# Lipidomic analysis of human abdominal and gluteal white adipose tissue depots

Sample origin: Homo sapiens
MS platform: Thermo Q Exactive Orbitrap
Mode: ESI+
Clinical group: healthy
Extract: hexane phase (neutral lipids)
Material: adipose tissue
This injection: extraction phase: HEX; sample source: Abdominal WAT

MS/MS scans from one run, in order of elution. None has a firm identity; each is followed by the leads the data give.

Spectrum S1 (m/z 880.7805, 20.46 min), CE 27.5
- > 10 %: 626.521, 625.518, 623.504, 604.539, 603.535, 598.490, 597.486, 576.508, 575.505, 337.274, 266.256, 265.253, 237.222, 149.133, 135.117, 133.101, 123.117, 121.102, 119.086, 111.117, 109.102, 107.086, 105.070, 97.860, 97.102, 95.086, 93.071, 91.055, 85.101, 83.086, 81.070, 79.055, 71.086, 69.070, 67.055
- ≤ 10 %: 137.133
Ion formula probably C57H102NO5+. The spectrum may be mixed.
Fragment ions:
  603.535: C39H71O4+
  575.505: C37H67O4+
  337.274: C21H37O3+
  265.253: C18H33O+
  237.222: C16H29O+
  133.101: C10H13+
  119.086: C9H11+
  111.117: C8H15+
  109.102: C8H13+
  107.086: C8H11+
  105.070: C8H9+
  97.102: C7H13+
  95.086: C7H11+
  93.071: C7H9+
  91.055: C7H7+
  85.101: C6H13+
  83.086: C6H11+
  81.070: C6H9+
  79.055: C6H7+
  71.086: C5H11+
  69.070: C5H9+
  67.055: C5H7+

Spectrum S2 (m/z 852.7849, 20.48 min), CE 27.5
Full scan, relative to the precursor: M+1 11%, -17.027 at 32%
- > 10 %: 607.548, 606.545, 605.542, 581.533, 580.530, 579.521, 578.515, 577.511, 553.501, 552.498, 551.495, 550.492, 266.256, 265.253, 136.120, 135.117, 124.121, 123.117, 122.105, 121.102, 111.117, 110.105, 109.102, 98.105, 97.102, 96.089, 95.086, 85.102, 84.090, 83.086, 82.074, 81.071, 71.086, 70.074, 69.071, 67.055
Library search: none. No confident formula. Small ions: 111.117 C8H15+, 109.102 C8H13+, 97.102 C7H13+, 95.086 C7H11+, 85.102 C6H13+, 83.086 C6H11+, 81.071 C6H9+, 71.086 C5H11+, 69.071 C5H9+, 67.055 C5H7+.

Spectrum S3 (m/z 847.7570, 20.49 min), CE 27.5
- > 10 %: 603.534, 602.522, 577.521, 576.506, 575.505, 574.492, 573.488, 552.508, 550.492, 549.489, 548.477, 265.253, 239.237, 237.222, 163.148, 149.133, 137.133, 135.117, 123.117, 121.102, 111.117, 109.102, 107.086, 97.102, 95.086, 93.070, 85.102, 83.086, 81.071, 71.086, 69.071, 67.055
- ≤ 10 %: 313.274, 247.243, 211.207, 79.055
Ion formula probably C53H100NO6+.

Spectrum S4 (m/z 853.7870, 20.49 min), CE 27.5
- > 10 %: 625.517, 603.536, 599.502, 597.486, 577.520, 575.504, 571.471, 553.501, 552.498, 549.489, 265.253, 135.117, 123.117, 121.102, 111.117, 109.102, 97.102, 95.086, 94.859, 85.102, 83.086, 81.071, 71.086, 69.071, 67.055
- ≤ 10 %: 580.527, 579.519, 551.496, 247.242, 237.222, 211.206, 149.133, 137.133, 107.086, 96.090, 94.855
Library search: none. No confident formula. Small ions: 111.117 C8H15+, 109.102 C8H13+, 107.086 C8H11+, 97.102 C7H13+, 95.086 C7H11+, 85.102 C6H13+, 83.086 C6H11+, 81.071 C6H9+, 71.086 C5H11+, 69.071 C5H9+, 67.055 C5H7+. The spectrum may be mixed.

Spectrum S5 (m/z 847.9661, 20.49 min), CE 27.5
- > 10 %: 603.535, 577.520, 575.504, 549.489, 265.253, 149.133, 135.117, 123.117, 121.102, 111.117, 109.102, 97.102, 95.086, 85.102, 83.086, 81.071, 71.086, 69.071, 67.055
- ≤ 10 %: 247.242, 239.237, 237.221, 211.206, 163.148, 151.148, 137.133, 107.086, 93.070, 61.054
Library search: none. No confident formula. Small ions: 151.148 C11H19+, 111.117 C8H15+, 109.102 C8H13+, 107.086 C8H11+, 97.102 C7H13+, 95.086 C7H11+, 93.070 C7H9+, 85.102 C6H13+, 83.086 C6H11+, 81.071 C6H9+, 71.086 C5H11+, 69.071 C5H9+, 67.055 C5H7+. The spectrum may be mixed.

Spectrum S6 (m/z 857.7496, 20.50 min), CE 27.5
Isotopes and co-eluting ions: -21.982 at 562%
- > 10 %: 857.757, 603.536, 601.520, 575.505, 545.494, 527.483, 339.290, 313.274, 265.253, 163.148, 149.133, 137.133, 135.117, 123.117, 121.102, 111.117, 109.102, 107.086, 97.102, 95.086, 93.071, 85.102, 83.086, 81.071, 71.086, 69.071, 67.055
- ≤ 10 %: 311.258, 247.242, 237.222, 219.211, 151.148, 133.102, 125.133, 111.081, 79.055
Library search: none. No confident formula. Small ions: 163.148 C12H19+, 151.148 C11H19+, 133.102 C10H13+, 125.133 C9H17+, 111.117 C8H15+, 111.081 C7H11O+, 109.102 C8H13+, 107.086 C8H11+, 97.102 C7H13+, 95.086 C7H11+, 93.071 C7H9+, 85.102 C6H13+, 83.086 C6H11+, 81.071 C6H9+, 79.055 C6H7+, 71.086 C5H11+, 69.071 C5H9+, 67.055 C5H7+.

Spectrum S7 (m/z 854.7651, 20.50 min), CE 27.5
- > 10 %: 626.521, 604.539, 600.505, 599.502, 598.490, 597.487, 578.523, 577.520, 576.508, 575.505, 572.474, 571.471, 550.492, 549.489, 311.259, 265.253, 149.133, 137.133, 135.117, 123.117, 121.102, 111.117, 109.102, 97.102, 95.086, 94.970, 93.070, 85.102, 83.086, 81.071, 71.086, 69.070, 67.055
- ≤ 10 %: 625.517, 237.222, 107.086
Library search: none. No confident formula. Small ions: 111.117 C8H15+, 109.102 C8H13+, 107.086 C8H11+, 97.102 C7H13+, 95.086 C7H11+, 93.070 C7H9+, 85.102 C6H13+, 83.086 C6H11+, 81.071 C6H9+, 71.086 C5H11+, 69.070 C5H9+, 67.055 C5H7+. The spectrum may be mixed.

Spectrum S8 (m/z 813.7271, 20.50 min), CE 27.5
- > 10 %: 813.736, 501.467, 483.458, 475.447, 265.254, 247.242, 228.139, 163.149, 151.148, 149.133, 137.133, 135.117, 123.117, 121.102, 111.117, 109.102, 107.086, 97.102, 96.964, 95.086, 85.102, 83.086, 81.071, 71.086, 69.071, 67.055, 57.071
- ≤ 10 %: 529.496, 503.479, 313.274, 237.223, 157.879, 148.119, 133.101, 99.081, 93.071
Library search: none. No confident formula. Small ions: 163.149 C12H19+, 151.148 C11H19+, 133.101 C10H13+, 111.117 C8H15+, 109.102 C8H13+, 107.086 C8H11+, 99.081 C6H11O+, 97.102 C7H13+, 95.086 C7H11+, 93.071 C7H9+, 85.102 C6H13+, 83.086 C6H11+, 81.071 C6H9+, 71.086 C5H11+, 69.071 C5H9+, 67.055 C5H7+.

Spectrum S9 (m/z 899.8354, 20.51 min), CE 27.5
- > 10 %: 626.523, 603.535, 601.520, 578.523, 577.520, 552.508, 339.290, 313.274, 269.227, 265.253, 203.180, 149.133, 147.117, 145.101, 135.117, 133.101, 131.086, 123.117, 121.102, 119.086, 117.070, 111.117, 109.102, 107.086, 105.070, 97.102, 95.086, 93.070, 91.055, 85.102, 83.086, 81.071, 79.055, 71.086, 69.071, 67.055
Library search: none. No confident formula. Small ions: 147.117 C11H15+, 145.101 C11H13+, 133.101 C10H13+, 131.086 C10H11+, 119.086 C9H11+, 117.070 C9H9+, 111.117 C8H15+, 109.102 C8H13+, 107.086 C8H11+, 105.070 C8H9+, 97.102 C7H13+, 95.086 C7H11+, 93.070 C7H9+, 91.055 C7H7+, 85.102 C6H13+, 83.086 C6H11+, 81.071 C6H9+, 79.055 C6H7+, 71.086 C5H11+, 69.071 C5H9+, 67.055 C5H7+. Often a marker: 91.055 (benzyl or tropylium); isomers are possible. The spectrum may be mixed.

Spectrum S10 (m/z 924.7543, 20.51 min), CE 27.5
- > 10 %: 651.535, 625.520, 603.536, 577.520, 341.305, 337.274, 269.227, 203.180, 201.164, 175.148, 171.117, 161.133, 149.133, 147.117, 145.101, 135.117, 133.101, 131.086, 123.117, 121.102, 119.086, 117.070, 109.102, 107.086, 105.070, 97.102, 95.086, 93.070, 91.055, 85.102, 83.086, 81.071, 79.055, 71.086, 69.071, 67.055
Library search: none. No confident formula. Small ions: 147.117 C11H15+, 145.101 C11H13+, 133.101 C10H13+, 131.086 C10H11+, 119.086 C9H11+, 117.070 C9H9+, 109.102 C8H13+, 107.086 C8H11+, 105.070 C8H9+, 97.102 C7H13+, 95.086 C7H11+, 93.070 C7H9+, 91.055 C7H7+, 85.102 C6H13+, 83.086 C6H11+, 81.071 C6H9+, 79.055 C6H7+, 71.086 C5H11+, 69.071 C5H9+, 67.055 C5H7+. Often a marker: 91.055 (benzyl or tropylium); isomers are possible. The spectrum may be mixed.

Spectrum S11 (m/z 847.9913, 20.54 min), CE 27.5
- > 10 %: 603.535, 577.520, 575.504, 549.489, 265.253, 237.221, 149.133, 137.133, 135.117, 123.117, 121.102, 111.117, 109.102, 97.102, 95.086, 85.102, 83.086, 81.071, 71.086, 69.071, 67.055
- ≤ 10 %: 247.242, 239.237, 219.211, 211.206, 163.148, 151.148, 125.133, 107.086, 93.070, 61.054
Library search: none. No confident formula. Small ions: 151.148 C11H19+, 111.117 C8H15+, 109.102 C8H13+, 107.086 C8H11+, 97.102 C7H13+, 95.086 C7H11+, 93.070 C7H9+, 85.102 C6H13+, 83.086 C6H11+, 81.071 C6H9+, 71.086 C5H11+, 69.071 C5H9+, 67.055 C5H7+. The spectrum may be mixed.

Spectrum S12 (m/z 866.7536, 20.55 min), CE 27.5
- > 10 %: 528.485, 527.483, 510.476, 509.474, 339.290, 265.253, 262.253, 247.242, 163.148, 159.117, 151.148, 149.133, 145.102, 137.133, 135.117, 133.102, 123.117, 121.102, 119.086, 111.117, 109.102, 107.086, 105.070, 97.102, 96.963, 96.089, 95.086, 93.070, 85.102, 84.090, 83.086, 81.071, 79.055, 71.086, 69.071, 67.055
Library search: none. No confident formula. Small ions: 163.148 C12H19+, 151.148 C11H19+, 145.102 C11H13+, 133.102 C10H13+, 119.086 C9H11+, 111.117 C8H15+, 109.102 C8H13+, 107.086 C8H11+, 105.070 C8H9+, 97.102 C7H13+, 95.086 C7H11+, 93.070 C7H9+, 85.102 C6H13+, 83.086 C6H11+, 81.071 C6H9+, 79.055 C6H7+, 71.086 C5H11+, 69.071 C5H9+, 67.055 C5H7+.

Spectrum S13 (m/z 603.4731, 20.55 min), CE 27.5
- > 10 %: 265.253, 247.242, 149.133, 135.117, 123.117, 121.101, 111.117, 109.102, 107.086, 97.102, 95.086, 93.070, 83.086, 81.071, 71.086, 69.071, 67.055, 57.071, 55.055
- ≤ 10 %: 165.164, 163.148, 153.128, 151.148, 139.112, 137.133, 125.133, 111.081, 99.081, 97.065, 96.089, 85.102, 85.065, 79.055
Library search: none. Candidate ion formulas, none certain: C36H63N2O5+ (90% of fragment height). Small ions: 165.164 C12H21+, 151.148 C11H19+, 111.117 C8H15+, 111.081 C7H11O+, 109.102 C8H13+, 107.086 C8H11+, 97.102 C7H13+, 95.086 C7H11+, 93.070 C7H9+, 85.102 C6H13+, 83.086 C6H11+, 81.071 C6H9+, 79.055 C6H7+, 71.086 C5H11+, 69.071 C5H9+, 67.055 C5H7+, 57.071 C4H9+. The spectrum may be mixed.

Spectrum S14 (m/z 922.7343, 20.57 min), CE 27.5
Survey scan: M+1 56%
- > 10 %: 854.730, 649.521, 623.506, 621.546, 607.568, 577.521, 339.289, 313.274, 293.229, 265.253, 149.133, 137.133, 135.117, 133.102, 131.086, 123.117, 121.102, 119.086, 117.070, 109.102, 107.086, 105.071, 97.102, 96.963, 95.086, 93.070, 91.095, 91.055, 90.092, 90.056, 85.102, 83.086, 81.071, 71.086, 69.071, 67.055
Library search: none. No confident formula. Small ions: 133.102 C10H13+, 131.086 C10H11+, 119.086 C9H11+, 117.070 C9H9+, 109.102 C8H13+, 107.086 C8H11+, 105.071 C8H9+, 97.102 C7H13+, 95.086 C7H11+, 93.070 C7H9+, 91.055 C7H7+, 90.092 C4H12NO+, 90.056 C3H8NO2+, 85.102 C6H13+, 83.086 C6H11+, 81.071 C6H9+, 71.086 C5H11+, 69.071 C5H9+, 67.055 C5H7+. Often a marker: 91.055 (benzyl or tropylium); isomers are possible.

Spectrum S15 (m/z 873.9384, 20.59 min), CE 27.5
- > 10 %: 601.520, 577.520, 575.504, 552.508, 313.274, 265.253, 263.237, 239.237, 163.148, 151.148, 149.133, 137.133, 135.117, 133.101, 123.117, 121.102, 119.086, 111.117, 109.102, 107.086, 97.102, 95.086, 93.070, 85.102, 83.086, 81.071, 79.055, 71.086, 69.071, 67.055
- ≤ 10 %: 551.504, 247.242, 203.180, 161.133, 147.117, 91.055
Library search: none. No confident formula. Small ions: 163.148 C12H19+, 161.133 C12H17+, 151.148 C11H19+, 147.117 C11H15+, 133.101 C10H13+, 119.086 C9H11+, 111.117 C8H15+, 109.102 C8H13+, 107.086 C8H11+, 97.102 C7H13+, 95.086 C7H11+, 93.070 C7H9+, 91.055 C7H7+, 85.102 C6H13+, 83.086 C6H11+, 81.071 C6H9+, 79.055 C6H7+, 71.086 C5H11+, 69.071 C5H9+, 67.055 C5H7+. The spectrum may be mixed.

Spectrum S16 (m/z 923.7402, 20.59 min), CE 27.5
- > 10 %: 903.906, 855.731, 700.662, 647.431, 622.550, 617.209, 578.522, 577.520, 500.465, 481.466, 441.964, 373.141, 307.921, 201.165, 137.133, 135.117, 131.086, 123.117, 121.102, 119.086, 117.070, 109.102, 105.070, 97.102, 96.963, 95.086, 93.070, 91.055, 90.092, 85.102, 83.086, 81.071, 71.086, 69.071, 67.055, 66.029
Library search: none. No confident formula. Small ions: 131.086 C10H11+, 119.086 C9H11+, 117.070 C9H9+, 109.102 C8H13+, 105.070 C8H9+, 97.102 C7H13+, 95.086 C7H11+, 93.070 C7H9+, 91.055 C7H7+, 90.092 C4H12NO+, 85.102 C6H13+, 83.086 C6H11+, 81.071 C6H9+, 71.086 C5H11+, 69.071 C5H9+, 67.055 C5H7+. Often a marker: 91.055 (benzyl or tropylium); isomers are possible.
